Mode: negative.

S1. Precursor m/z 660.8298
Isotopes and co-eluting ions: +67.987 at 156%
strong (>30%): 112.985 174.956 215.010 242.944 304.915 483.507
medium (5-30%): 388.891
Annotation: Likely inorganic or metal-containing ion. Retention 24 s. Collision energy 25.

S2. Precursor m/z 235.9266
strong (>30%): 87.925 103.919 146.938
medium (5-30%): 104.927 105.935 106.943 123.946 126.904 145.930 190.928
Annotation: Likely inorganic or metal-containing ion. Retention 24 s. Collision energy 25.

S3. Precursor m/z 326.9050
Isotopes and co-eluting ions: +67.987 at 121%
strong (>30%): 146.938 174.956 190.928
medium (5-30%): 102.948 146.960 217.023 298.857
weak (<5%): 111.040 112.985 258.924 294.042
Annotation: Likely inorganic or metal-containing ion. Retention 25 s. Collision energy 25.

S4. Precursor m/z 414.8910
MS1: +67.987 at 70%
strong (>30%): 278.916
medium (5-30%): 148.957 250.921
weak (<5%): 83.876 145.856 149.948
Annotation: Likely inorganic or metal-containing ion. Retention 25 s. Collision energy 25.

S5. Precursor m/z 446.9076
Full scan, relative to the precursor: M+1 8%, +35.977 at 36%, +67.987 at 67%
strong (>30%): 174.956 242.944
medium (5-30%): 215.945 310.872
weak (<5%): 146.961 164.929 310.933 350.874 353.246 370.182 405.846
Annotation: Likely inorganic or metal-containing ion. Retention 25 s. Collision energy 25.

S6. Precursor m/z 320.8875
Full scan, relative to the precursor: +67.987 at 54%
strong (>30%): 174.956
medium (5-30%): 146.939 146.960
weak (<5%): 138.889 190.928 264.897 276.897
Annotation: Likely inorganic or metal-containing ion. Retention 25 s. Collision energy 25.

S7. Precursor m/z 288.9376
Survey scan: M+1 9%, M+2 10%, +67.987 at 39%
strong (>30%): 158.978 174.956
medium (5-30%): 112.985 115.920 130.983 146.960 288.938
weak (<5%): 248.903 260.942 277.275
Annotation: Likely inorganic or metal-containing ion. Retention 25 s. Collision energy 25.

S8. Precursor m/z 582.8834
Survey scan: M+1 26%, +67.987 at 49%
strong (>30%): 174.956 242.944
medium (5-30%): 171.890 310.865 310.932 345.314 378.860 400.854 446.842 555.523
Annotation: Likely inorganic or metal-containing ion. Retention 25 s. Collision energy 25.

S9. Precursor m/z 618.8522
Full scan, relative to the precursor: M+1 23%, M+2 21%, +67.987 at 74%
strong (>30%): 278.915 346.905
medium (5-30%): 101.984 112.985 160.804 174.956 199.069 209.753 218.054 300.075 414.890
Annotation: Likely inorganic or metal-containing ion. Retention 26 s. Collision energy 25.

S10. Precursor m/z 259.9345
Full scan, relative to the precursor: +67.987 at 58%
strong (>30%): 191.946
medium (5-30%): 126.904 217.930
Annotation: Likely inorganic or metal-containing ion. A better scan would help confirm this. Retention 26 s. Collision energy 25.

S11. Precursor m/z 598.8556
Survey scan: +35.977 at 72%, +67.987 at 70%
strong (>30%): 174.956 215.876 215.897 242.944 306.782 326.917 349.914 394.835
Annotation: Likely inorganic or metal-containing ion. Retention 27 s. Collision energy 25.

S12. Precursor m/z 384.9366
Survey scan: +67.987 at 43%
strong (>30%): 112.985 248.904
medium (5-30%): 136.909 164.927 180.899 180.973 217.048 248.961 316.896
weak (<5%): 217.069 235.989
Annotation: Likely inorganic or metal-containing ion. Retention 27 s. Collision energy 25.

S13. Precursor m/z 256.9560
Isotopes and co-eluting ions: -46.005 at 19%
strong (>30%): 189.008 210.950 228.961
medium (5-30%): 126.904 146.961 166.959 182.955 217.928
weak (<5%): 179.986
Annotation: Likely inorganic or metal-containing ion. Retention 27 s. Collision energy 25.

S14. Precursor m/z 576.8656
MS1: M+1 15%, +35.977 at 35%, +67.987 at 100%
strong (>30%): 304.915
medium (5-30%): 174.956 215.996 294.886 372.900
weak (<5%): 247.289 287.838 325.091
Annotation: Likely inorganic or metal-containing ion. Retention 27 s. Collision energy 25.

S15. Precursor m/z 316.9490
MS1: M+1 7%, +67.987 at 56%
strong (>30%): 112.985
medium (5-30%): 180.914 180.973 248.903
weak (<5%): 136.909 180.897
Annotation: Likely inorganic or metal-containing ion. Retention 27 s. Collision energy 25.

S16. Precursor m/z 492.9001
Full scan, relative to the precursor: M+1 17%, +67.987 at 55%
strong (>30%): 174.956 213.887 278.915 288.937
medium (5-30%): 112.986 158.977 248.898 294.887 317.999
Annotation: Likely inorganic or metal-containing ion. Retention 27 s. Collision energy 25.

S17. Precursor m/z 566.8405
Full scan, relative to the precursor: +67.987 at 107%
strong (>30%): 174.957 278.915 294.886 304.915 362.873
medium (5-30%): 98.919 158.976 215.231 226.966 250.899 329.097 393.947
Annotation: Likely inorganic or metal-containing ion. Retention 28 s. Collision energy 25.

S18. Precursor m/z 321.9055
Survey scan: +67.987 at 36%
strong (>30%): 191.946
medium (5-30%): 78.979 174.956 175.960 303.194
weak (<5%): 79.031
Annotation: Likely inorganic or metal-containing ion. Retention 28 s. Collision energy 25.

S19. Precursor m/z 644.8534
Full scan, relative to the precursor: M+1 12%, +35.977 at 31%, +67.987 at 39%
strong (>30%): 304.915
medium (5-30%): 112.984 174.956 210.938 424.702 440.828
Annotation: Likely inorganic or metal-containing ion. Retention 28 s. Collision energy 25.

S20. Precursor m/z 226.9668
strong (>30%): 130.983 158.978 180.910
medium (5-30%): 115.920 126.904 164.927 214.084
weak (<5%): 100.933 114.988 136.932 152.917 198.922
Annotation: Likely inorganic or metal-containing ion. The spectrum may be mixed. Retention 28 s. Collision energy 25.

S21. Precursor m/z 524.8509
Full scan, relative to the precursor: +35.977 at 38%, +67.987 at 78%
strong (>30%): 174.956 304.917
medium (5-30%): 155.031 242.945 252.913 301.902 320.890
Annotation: Likely inorganic or metal-containing ion. Retention 28 s. Collision energy 25.

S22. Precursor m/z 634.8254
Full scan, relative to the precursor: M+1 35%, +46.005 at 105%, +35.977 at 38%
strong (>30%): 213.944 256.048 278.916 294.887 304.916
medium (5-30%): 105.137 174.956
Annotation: Likely inorganic or metal-containing ion. Retention 29 s. Collision energy 25.

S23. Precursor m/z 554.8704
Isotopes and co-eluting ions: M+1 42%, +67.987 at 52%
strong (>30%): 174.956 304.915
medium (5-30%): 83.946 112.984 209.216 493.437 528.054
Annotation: Likely inorganic or metal-containing ion. Retention 29 s. Collision energy 25.

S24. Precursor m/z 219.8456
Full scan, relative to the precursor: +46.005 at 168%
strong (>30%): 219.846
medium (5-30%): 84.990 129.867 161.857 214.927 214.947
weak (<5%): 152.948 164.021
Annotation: Likely inorganic or metal-containing ion. Retention 29 s. Collision energy 25.

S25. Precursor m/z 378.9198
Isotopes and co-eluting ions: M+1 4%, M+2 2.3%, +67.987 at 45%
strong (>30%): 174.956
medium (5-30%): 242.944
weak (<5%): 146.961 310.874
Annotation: Likely inorganic or metal-containing ion. Retention 29 s. Collision energy 25.

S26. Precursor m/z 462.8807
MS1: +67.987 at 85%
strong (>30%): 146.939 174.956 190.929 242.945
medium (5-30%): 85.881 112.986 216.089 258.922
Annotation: Likely inorganic or metal-containing ion. Retention 29 s. Collision energy 25.

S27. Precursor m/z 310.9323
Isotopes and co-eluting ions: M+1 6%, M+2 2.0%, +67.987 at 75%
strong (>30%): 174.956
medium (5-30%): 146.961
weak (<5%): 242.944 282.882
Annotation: Likely inorganic or metal-containing ion. Retention 29 s. Collision energy 25.

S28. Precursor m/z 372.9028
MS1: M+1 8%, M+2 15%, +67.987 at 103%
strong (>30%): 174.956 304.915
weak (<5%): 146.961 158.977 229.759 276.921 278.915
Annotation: Likely inorganic or metal-containing ion. Retention 29 s. Collision energy 25.

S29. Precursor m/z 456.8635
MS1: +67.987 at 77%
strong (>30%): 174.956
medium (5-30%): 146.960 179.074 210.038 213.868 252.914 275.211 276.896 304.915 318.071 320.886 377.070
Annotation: Likely inorganic or metal-containing ion. Retention 30 s. Collision energy 25.

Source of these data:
Source: Homo sapiens
Instrument: ABI Sciex 6600 TripleTOF
Strain: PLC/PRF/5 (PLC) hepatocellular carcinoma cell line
Genotype: wild type
Material: Cultured cells
Sample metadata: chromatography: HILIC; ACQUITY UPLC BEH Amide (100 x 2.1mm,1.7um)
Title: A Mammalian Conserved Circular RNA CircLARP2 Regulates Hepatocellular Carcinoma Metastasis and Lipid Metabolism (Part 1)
